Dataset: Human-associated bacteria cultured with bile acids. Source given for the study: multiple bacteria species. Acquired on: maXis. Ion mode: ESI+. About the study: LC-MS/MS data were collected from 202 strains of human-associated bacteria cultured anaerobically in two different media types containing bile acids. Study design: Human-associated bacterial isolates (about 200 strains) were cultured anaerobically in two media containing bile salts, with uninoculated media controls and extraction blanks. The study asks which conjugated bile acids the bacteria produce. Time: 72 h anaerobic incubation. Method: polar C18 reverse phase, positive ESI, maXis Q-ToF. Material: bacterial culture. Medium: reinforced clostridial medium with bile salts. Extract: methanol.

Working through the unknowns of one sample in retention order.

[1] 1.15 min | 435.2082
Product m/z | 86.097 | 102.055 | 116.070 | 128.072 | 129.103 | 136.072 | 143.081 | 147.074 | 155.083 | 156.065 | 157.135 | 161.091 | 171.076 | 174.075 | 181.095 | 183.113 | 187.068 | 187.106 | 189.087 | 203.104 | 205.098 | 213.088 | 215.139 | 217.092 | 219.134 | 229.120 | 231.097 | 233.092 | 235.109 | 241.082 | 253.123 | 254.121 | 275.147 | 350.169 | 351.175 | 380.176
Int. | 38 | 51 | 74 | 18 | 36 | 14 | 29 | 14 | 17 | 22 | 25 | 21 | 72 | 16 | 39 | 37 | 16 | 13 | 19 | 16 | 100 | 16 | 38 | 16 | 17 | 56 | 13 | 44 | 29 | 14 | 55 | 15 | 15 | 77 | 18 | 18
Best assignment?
Tentative composition C17H31N4O9+. Another ion of the same compound would help confirm this. Estimated probability 0.60.
Annotated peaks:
- 86.097 C5H12N+
- 102.055 C4H8NO2+
- 116.070 C5H10NO2+
- 129.103 C6H13N2O+
- 143.081 C6H11N2O2+
- 156.065 C7H10NO3+
- 161.091 C6H13N2O3+
- 171.076 C7H11N2O3+
- 174.075 C7H12NO4+
- 183.113 C9H15N2O2+
- 187.106 C8H15N2O3+
- 189.087 C7H13N2O4+
- 203.104 C11H13N3O+•
- 215.139 C10H19N2O3+
- 217.092 C7H13N4O4+
- 219.134 C9H19N2O4+
- 229.120 C13H15N3O+•
- 231.097 C9H15N2O5+
- 233.092 C12H13N2O3+
- 235.109 C15H13N3+•
- 241.082 C10H13N2O5+
- 351.175 C14H27N2O8+

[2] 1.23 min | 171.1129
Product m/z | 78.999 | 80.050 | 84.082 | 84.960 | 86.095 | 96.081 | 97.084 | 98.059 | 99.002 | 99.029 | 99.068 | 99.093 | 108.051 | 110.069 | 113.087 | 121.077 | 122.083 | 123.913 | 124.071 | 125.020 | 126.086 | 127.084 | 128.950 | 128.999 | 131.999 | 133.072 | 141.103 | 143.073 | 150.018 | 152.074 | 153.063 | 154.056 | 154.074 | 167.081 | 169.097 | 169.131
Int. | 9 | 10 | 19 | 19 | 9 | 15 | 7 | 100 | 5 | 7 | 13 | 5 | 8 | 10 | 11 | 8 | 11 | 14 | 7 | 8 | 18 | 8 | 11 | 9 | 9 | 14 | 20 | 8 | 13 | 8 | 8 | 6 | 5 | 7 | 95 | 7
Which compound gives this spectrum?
C8H15N2O2+; most likely C8H14N2O2 as [M+H]+. No structure assigned.

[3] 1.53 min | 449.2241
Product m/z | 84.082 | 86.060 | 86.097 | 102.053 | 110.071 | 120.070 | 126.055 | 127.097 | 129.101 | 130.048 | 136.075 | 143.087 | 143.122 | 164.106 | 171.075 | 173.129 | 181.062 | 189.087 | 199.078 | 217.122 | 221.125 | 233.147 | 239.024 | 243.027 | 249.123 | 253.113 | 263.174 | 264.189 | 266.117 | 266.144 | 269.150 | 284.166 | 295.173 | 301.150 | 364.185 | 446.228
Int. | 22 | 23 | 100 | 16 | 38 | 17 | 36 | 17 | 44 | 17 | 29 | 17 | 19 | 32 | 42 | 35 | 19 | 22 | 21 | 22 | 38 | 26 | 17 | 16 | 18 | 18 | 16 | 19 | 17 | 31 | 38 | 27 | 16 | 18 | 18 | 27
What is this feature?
Small ions: 171.075 C7H11N2O3+, 86.097 C5H12N+, 86.060 C4H8NO+.

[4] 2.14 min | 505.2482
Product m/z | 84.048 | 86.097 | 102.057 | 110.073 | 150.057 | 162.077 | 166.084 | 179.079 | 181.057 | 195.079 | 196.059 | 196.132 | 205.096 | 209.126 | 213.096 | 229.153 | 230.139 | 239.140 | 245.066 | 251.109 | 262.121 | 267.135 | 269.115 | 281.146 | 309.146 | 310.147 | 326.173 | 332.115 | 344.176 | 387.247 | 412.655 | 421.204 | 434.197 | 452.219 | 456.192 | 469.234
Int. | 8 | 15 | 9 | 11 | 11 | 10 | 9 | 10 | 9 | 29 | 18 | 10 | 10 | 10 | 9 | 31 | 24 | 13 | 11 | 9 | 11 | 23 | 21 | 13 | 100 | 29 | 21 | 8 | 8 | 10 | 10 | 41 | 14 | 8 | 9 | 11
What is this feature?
Tentative composition C21H37N4O10+. This scan alone may not settle the call. Estimated probability 0.67.
Annotated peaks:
- 86.097 C5H12N+
- 162.077 C6H12NO4+
- 195.079 C12H9N3+•
- 196.059 C9H10NO4+
- 196.132 C11H18NO2+
- 205.096 C11H13N2O2+
- 213.096 C7H17O7+
- 229.153 C11H21N2O3+
- 230.139 C11H20NO4+
- 239.140 C12H19N2O3+
- 262.121 C18H16NO+
- 267.135 C13H19N2O4+
- 281.146 C9H21N4O6+
- 309.146 C18H19N3O2+•
- 326.173 C20H24NO3+
- 387.247 C19H35N2O6+

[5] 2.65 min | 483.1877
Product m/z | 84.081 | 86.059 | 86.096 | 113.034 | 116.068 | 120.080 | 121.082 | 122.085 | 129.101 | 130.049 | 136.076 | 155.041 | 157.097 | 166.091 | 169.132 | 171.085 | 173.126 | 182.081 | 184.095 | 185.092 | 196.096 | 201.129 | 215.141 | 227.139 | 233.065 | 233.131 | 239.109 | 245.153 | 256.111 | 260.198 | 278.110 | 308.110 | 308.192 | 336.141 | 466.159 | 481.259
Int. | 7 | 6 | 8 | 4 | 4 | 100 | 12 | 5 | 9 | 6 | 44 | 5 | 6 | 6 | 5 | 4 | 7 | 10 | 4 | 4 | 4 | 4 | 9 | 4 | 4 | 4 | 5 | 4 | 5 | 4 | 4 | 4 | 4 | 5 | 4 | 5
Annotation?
Small ions: 130.049 C5H8NO3+, 120.080 C8H10N+, 86.096 C5H12N+, 86.059 C4H8NO+, 84.081 C5H10N+.

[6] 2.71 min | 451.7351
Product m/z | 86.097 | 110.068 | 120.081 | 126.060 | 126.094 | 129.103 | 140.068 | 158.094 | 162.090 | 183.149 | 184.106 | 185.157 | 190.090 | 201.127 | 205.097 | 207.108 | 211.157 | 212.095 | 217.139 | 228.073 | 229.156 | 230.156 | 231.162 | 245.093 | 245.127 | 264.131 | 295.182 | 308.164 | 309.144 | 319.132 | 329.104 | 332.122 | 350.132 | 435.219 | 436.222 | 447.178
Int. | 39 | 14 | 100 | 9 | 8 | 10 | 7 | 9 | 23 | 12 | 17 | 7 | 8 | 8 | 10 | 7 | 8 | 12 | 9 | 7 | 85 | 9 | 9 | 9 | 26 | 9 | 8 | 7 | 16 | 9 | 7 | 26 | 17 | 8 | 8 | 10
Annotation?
Small ions: 129.103 C6H13N2O+, 120.081 C8H10N+.

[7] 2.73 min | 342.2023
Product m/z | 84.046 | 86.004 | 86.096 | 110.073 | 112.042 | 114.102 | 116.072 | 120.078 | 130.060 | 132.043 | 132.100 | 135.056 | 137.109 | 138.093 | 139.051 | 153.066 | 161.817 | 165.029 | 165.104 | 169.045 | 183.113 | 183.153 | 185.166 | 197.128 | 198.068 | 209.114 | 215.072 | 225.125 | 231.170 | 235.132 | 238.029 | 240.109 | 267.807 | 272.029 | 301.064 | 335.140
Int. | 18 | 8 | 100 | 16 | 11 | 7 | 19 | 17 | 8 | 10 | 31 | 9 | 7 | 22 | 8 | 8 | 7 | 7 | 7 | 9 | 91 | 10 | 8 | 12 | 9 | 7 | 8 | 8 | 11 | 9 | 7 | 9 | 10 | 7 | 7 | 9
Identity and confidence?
Tentative composition C16H28N3O5+. Estimated probability 0.77.
Annotated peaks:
- 86.096 C5H12N+
- 114.102 C5H12N3+
- 130.060 C4H8N3O2+
- 132.043 C8H6NO+
- 153.066 C7H9N2O2+
- 165.029 C7H5N2O3+
- 183.113 C9H15N2O2+
- 197.128 C10H17N2O2+
- 209.114 C7H17N2O5+
- 231.170 C11H23N2O3+
- 235.132 C14H19O3+

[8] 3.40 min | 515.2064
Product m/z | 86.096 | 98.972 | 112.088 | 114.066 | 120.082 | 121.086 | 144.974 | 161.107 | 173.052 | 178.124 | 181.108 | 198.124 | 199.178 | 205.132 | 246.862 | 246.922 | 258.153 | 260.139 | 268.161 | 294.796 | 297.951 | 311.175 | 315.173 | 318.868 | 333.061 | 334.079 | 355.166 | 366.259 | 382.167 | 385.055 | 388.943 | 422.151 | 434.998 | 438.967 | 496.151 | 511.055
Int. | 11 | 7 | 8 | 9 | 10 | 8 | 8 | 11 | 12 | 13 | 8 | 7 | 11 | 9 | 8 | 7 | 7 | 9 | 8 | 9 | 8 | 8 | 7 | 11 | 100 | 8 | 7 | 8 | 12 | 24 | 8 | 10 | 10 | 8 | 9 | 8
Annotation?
Small ions: 161.107 C10H13N2+, 121.086 C5H13O3+, 86.096 C5H12N+.

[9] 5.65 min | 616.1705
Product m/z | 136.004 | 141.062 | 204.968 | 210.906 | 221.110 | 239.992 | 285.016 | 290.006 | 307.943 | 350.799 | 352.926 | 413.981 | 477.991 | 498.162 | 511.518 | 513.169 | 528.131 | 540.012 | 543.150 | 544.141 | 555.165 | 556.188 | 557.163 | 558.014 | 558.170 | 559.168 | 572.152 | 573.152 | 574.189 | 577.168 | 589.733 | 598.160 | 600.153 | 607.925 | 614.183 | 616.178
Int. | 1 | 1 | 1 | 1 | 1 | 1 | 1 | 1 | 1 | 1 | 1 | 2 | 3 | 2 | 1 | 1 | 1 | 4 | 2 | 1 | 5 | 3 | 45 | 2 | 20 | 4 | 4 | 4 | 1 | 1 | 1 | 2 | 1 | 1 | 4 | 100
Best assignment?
Tentative formulas, best first: C29H28F2N3O10+ 0.12.
